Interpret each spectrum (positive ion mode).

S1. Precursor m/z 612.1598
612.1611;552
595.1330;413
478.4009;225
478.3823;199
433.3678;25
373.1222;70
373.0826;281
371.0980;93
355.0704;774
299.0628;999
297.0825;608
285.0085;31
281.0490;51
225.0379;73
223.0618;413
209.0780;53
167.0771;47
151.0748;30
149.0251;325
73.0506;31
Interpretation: Likely siloxane background ion. RT 5.3 min.

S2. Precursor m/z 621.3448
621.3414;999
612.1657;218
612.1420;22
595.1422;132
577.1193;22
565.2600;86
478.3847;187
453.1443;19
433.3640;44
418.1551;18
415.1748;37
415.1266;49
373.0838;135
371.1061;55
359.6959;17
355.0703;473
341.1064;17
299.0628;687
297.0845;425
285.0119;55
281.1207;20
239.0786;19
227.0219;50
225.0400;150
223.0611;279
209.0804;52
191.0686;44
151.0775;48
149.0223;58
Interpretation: Likely siloxane background ion. RT 5.3 min.

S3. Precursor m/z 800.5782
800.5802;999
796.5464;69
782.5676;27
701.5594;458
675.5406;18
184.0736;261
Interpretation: Ion formula probably C44H83NO9P+. RT 5.3 min.

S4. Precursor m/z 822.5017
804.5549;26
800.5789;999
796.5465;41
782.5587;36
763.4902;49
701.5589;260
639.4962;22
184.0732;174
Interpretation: Ion formula probably C48H69N3NaO7+. Another ion of the same compound would help confirm this. Some main peaks are unassigned, so the spectrum may be mixed. RT 5.3 min.

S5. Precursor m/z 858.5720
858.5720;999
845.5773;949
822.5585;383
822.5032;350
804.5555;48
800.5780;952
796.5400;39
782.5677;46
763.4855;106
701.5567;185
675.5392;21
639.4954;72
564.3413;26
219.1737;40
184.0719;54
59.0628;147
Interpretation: Ion formula probably C50H76N5O7+. Another ion of the same compound would help confirm this. RT 5.3 min.

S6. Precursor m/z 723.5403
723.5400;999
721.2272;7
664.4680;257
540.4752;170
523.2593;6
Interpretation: A weak lead: SM 34:2;O2, C39H77N2O6P, [M+Na]+. RT 5.4 min.
Peak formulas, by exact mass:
  664.4680: C36H68NNaO6P+ (loss of C3H9N)
  723.5400: C39H77N2NaO6P+ (precursor)

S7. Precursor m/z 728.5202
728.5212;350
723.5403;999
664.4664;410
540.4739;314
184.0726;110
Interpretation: Ion formula probably C40H75NO8P+. This scan alone may not settle the call. RT 5.4 min.

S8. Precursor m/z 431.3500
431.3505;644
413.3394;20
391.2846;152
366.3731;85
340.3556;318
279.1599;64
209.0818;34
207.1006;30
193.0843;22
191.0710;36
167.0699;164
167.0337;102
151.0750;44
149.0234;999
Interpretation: Ion formula probably C28H47O3+. RT 5.4 min.
Peak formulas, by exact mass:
  149.0234: C8H5O3+
  151.0750: C9H11O2+
  167.0699: C9H11O3+
  431.3505: C28H47O3+ (precursor)

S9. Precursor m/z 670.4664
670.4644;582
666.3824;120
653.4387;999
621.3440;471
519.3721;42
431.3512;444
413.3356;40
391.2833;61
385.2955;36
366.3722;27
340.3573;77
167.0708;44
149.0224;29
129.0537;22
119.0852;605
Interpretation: Ion C40H64NO7+, likely [M+NH4]+ of C40H60O7; structure open. This scan alone may not settle the call. RT 5.4 min.
Structure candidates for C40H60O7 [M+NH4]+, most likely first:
  0.27 CCCCCCCCCCCCCCCCCC(=O)OCC(O)C1OC(c2ccc(C)cc2)OC2COC(c3ccc(C)cc3)OC21
  0.73 something else
Peak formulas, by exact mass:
  119.0852: C9H11+
  167.0708: C9H11O3+
  340.3573: C22H46NO+
  391.2833: C24H39O4+
  431.3512: C28H47O3+
  653.4387: C40H61O7+ (loss of NH3)
  670.4644: C40H64NO7+ (precursor)

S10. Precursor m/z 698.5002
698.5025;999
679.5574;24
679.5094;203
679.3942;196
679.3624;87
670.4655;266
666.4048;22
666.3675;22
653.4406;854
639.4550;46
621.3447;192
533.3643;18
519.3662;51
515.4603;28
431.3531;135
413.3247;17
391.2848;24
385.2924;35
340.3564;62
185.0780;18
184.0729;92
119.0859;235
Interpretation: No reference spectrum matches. Candidate ion formulas, none certain: C42H68NO7+, score 0.26. Losses from the precursor: C2H4 to 670.4655, C2H7N to 653.4406. Low-mass fragments fit 119.0859 C9H11+. RT 5.4 min.

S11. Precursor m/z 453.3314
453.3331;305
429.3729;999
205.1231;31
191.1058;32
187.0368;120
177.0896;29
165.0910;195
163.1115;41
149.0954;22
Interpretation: Ion formula probably C28H46NaO3+. Some main peaks are unassigned, so the spectrum may be mixed. RT 5.5 min.

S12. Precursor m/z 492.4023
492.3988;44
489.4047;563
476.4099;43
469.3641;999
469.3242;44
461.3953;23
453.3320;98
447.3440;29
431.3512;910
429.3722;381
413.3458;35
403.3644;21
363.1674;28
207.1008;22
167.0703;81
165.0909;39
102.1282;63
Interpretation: Ion formula probably C30H54NO4+. This scan alone may not settle the call. Some main peaks are unassigned, so the spectrum may be mixed. RT 5.5 min.

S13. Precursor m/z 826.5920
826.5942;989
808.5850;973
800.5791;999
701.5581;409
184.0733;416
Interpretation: A weak lead: PC 38:4;O, C46H84NO9P, [M+H]+. Another ion of the same compound would help confirm this. RT 5.5 min.
Peak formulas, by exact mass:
  184.0733: C5H15NO4P+
  800.5791: C44H83NO9P+ (loss of C2H2)
  808.5850: C46H83NO8P+ (loss of H2O)
  826.5942: C46H85NO9P+ (precursor)

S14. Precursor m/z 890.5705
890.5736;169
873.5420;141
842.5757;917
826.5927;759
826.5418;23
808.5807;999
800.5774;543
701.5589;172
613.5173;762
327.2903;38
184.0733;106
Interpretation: Ion formula probably C46H85NO13P+. This scan alone may not settle the call. RT 5.5 min.

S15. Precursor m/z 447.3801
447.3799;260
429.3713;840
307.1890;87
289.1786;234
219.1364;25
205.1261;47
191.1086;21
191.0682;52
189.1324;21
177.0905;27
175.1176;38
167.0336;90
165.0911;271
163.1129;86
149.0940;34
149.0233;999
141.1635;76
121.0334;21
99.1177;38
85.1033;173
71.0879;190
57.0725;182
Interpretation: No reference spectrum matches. Candidate ion formulas, none certain: C27H52NaO3+, score 0.21. Losses from the precursor: H2O to 429.3713. Low-mass fragments fit 141.1635 C10H21+. RT 5.5 min.

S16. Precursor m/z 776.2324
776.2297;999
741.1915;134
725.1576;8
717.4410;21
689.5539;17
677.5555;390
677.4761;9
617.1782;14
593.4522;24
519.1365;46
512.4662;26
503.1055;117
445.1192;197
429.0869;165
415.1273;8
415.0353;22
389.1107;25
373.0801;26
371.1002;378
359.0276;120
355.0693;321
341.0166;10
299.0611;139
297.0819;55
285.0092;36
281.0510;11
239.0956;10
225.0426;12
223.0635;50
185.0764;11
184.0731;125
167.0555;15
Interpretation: Likely siloxane background ion. RT 5.6 min.

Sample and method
Run type: pooled QC
Dataset: Metabolomics Workbench ST000668 - GNPS - Diet manipulation on the lipidome
